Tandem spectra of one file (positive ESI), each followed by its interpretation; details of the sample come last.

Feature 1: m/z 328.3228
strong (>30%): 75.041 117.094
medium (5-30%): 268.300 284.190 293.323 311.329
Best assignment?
Ion formula probably C20H42NO2+. Much of the strong signal is not assigned to this ion. Eluted at 31.4 min.

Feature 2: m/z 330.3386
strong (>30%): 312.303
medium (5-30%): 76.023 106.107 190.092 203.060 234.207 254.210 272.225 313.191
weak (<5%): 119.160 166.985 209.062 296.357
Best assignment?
Composition C20H44NO2+; not identified further. Eluted at 31.4 min.

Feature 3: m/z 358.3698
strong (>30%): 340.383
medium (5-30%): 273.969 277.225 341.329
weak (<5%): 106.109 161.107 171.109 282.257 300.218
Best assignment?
Composition C22H48NO2+; not identified further. A better scan would help confirm this. Eluted at 31.4 min.

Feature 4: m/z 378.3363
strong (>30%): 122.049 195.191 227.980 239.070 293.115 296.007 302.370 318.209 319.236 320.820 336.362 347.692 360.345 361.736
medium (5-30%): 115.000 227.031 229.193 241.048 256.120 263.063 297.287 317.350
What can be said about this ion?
Ion formula probably C22H45NNaO2+. This ion alone may not settle the call. Much of the strong signal is not assigned to this ion. Eluted at 31.4 min.

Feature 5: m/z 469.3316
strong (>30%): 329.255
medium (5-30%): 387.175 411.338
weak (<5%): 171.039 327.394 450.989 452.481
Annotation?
Ion formula probably C28H46NaO4+. A better scan would help confirm this. Much of the strong signal is not assigned to this ion. Eluted at 31.5 min.

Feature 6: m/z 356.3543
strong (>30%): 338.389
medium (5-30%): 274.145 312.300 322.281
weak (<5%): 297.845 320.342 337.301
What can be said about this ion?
Composition C22H46NO2+; not identified further. Much of the strong signal is not assigned to this ion. Eluted at 31.5 min.

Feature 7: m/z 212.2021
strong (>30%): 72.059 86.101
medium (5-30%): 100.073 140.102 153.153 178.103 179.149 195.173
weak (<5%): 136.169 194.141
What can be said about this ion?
Ion formula probably C13H26NO+. Much of the strong signal is not assigned to this ion. Eluted at 31.5 min.

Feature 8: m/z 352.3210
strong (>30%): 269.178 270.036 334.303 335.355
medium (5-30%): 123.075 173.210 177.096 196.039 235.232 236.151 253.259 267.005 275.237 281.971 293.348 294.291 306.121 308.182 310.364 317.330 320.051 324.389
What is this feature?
Ion formula probably C20H43NNaO2+. This ion alone may not settle the call. Much of the strong signal is not assigned to this ion. Eluted at 31.5 min.

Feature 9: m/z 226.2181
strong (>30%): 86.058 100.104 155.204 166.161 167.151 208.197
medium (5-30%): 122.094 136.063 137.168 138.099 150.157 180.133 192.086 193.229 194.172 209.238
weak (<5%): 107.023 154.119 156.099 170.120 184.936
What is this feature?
Ion formula probably C14H28NO+. A better scan would help confirm this. Much of the strong signal is not assigned to this ion. Eluted at 31.6 min.

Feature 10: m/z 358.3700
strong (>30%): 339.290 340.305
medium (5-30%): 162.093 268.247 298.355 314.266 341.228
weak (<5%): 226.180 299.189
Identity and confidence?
Ion formula probably C22H48NO2+. Eluted at 31.6 min.

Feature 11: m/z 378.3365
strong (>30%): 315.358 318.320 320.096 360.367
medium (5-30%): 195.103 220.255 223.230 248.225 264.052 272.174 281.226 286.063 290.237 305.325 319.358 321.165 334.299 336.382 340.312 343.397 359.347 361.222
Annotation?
Composition C22H45NNaO2+; not identified further. This ion alone may not settle the call. Much of the strong signal is not assigned to this ion. Eluted at 31.6 min.

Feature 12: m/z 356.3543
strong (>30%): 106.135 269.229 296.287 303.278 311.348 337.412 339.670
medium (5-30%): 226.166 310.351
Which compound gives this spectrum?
Ion formula probably C22H46NO2+. Eluted at 31.7 min.

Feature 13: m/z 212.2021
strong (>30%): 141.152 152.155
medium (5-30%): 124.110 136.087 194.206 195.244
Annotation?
C13H26NO+; most likely C13H25NO as [M+H]+. No structure assigned. Eluted at 31.7 min.

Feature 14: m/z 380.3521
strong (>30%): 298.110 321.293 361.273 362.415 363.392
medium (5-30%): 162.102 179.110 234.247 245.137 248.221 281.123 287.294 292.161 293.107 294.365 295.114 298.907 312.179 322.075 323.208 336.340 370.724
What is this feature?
Ion formula probably C22H47NNaO2+. This ion alone may not settle the call. Much of the strong signal is not assigned to this ion. Eluted at 31.7 min.

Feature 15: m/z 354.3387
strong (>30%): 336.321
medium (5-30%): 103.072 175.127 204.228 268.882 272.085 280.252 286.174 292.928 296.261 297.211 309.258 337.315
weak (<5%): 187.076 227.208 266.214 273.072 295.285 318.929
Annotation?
Ion formula probably C22H44NO2+. Much of the strong signal is not assigned to this ion. Eluted at 31.7 min.

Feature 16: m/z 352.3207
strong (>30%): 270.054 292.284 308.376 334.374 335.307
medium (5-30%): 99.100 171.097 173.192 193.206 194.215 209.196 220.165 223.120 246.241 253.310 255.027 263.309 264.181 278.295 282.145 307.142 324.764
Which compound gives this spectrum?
Ion formula probably C20H43NNaO2+. This ion alone may not settle the call. Much of the strong signal is not assigned to this ion. Eluted at 31.7 min.

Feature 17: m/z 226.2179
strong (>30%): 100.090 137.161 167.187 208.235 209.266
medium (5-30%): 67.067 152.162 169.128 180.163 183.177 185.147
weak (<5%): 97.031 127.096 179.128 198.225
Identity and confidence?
Ion formula probably C14H28NO+. A better scan would help confirm this. Much of the strong signal is not assigned to this ion. Eluted at 31.7 min.

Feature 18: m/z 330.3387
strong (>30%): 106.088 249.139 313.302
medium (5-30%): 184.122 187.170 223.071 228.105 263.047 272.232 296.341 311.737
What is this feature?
Ion formula probably C20H44NO2+. Much of the strong signal is not assigned to this ion. Eluted at 31.7 min.

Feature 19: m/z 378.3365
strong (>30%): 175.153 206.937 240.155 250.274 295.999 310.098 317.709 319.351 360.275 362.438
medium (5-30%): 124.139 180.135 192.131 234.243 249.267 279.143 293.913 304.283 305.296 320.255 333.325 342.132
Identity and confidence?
Ion formula probably C22H45NNaO2+. This ion alone may not settle the call. Much of the strong signal is not assigned to this ion. Eluted at 31.8 min.

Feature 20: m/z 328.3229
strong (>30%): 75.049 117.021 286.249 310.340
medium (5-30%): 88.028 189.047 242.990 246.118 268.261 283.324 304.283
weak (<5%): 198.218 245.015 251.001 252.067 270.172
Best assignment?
Composition C20H42NO2+; not identified further. Much of the strong signal is not assigned to this ion. Eluted at 31.8 min.

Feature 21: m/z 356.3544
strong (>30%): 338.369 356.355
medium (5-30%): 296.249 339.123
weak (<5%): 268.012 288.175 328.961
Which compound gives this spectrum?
Ion formula probably C22H46NO2+. Much of the strong signal is not assigned to this ion. Eluted at 31.8 min.

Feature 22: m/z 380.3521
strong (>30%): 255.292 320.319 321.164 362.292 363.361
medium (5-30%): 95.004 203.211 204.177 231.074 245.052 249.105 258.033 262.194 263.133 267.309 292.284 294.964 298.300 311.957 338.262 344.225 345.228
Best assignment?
Ion formula probably C22H47NNaO2+. This ion alone may not settle the call. Eluted at 31.8 min.

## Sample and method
Organism: Homo sapiens
Instrument: LTQ Orbitrap Velos
Strain: HEK293T
Material: cells
Treatment: viral protein NSP1 plasmid
Time: 48 h
Study: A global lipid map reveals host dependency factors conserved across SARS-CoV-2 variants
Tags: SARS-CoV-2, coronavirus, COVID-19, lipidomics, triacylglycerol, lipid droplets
